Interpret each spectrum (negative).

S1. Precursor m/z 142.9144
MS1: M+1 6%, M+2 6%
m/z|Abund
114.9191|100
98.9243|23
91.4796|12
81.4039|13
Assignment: Reads as inorganic or metal-containing ion. Estimated probability 0.80. Eluted at 212 s. Energy setting: 40.

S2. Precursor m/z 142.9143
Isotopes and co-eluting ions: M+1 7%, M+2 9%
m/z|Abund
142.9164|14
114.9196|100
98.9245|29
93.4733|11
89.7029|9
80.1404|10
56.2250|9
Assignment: Reads as inorganic or metal-containing ion. Estimated probability 0.80. Eluted at 225 s. Energy setting: 40.

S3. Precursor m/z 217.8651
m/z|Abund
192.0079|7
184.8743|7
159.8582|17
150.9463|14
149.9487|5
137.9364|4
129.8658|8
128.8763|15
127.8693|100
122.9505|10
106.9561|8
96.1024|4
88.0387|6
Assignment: Reads as inorganic or metal-containing ion. Estimated probability 0.80. Eluted at 209 s. Energy setting: 40.

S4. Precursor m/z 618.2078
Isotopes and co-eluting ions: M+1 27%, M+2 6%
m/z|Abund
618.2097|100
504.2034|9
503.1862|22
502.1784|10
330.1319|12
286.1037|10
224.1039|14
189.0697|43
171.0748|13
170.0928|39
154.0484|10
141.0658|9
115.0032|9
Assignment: No annotation. Eluted at 218 s. Energy setting: 40.

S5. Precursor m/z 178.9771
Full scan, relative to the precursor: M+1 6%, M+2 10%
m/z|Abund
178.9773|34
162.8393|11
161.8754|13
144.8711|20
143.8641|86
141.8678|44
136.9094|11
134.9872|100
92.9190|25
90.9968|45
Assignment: Reads as inorganic or metal-containing ion. Estimated probability 0.80. Eluted at 218 s. Energy setting: 40.

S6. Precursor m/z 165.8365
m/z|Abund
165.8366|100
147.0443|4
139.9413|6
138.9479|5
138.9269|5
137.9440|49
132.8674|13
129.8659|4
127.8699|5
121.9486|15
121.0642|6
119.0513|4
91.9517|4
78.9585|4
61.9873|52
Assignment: Reads as inorganic or metal-containing ion. Estimated probability 0.80. The spectrum may be mixed. Eluted at 209 s. Energy setting: 40.

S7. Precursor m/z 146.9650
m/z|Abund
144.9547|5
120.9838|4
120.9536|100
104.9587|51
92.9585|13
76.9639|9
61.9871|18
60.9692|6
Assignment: Reads as inorganic or metal-containing ion. Estimated probability 0.80. Eluted at 208 s. Energy setting: 40.

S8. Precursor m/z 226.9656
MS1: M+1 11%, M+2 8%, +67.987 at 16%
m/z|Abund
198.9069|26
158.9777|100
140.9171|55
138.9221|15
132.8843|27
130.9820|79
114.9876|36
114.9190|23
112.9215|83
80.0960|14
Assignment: Reads as inorganic or metal-containing ion. Estimated probability 0.80. Eluted at 233 s. Energy setting: 40.

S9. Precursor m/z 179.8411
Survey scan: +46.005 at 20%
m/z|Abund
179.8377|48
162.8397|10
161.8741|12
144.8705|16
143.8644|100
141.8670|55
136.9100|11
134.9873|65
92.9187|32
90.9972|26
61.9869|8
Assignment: Reads as inorganic or metal-containing ion. Estimated probability 0.80. Eluted at 239 s. Energy setting: 40.

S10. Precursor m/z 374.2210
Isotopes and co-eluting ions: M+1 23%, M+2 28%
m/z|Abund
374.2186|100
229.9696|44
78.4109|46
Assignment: Tentative composition C18H33ClN3O3-. Another ion of the same compound would help confirm this. Eluted at 240 s. Energy setting: 40.

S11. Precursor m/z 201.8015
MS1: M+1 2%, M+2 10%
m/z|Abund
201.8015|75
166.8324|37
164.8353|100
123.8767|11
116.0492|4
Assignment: Reads as inorganic or metal-containing ion. Estimated probability 0.80. Eluted at 228 s. Energy setting: 40.

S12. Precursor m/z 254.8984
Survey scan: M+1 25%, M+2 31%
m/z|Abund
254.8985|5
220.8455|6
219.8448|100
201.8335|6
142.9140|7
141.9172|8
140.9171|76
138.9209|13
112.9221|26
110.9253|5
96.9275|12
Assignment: Reads as inorganic or metal-containing ion. Estimated probability 0.80. Eluted at 222 s. Energy setting: 40.

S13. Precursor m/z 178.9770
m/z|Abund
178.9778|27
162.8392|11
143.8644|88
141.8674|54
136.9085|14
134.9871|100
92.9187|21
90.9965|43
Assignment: Reads as inorganic or metal-containing ion. Estimated probability 0.80. Eluted at 239 s. Energy setting: 40.

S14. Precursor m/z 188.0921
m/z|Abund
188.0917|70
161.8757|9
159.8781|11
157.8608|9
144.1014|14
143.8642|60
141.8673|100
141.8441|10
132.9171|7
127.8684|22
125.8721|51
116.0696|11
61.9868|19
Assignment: Tentative composition C8H14NO4-. The call may need more than this one scan. Much of the strong signal is not assigned to this ion. The spectrum may be mixed. Eluted at 232 s. Energy setting: 40.

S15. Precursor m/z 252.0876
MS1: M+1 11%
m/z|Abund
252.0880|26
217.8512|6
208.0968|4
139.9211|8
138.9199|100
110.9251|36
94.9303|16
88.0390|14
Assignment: Tentative composition C12H14NO5-. Much of the strong signal is not assigned to this ion. Eluted at 220 s. Energy setting: 40.

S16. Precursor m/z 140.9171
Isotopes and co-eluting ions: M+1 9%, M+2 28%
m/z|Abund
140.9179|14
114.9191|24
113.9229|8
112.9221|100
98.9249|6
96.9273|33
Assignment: Reads as inorganic or metal-containing ion. Estimated probability 0.80. Eluted at 219 s. Energy setting: 40.

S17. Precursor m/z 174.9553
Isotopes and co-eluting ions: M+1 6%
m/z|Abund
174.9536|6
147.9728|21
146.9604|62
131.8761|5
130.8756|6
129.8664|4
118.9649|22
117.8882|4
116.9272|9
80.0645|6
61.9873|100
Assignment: Reads as inorganic or metal-containing ion. A better scan would help confirm this. Estimated probability 0.78. Eluted at 230 s. Energy setting: 40.

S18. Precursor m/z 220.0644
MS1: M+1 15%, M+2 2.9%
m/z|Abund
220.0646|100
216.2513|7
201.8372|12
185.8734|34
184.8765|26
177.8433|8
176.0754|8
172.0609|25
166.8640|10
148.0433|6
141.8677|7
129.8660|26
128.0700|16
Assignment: Tentative composition C8H14NO4S-. Eluted at 212 s. Energy setting: 40.

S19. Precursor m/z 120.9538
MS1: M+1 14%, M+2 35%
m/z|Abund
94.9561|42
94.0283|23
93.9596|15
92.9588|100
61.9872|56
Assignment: Reads as inorganic or metal-containing ion. Estimated probability 0.80. Eluted at 228 s. Energy setting: 40.

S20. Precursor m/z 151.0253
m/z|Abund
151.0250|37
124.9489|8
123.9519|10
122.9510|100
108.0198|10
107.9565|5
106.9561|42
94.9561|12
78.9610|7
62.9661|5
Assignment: Reads as inorganic or metal-containing ion. Estimated probability 0.80. The spectrum may be mixed. Eluted at 214 s. Energy setting: 40.

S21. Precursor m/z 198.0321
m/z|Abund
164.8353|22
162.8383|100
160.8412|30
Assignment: Reads as inorganic or metal-containing ion. Estimated probability 0.80. The spectrum may be mixed. Eluted at 239 s. Energy setting: 40.

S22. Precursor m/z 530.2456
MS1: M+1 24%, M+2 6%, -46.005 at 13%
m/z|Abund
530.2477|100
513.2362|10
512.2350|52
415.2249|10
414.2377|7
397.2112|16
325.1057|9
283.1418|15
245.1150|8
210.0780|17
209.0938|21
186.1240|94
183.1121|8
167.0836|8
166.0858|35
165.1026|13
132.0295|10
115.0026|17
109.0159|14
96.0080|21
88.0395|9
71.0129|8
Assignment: Formula candidates: C20H41N3O11P- (93% of fragment height). Eluted at 234 s. Energy setting: 40.

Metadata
Organism: Homo sapiens
Acquired on: Thermo Orbitrap Exploris 120
Study design: Whole blood metabolomics of patients with maple syrup urine disease (BCKDHA mutation), patients after liver transplantation, and healthy controls. The design compares disease and post-transplant groups with healthy controls in positive and negative ion modes.
Method: negative ion mode, C18
Material: whole blood
Sample metadata: chromatography: Reversed phase; ACQUITY UPLC BEH C18 (100 x 2.1mm,1.7um)
Project: Metabolomics characterization of blood samples from patients with maple syrup urine disease (MSUD) in comparison to healthy controls
Repository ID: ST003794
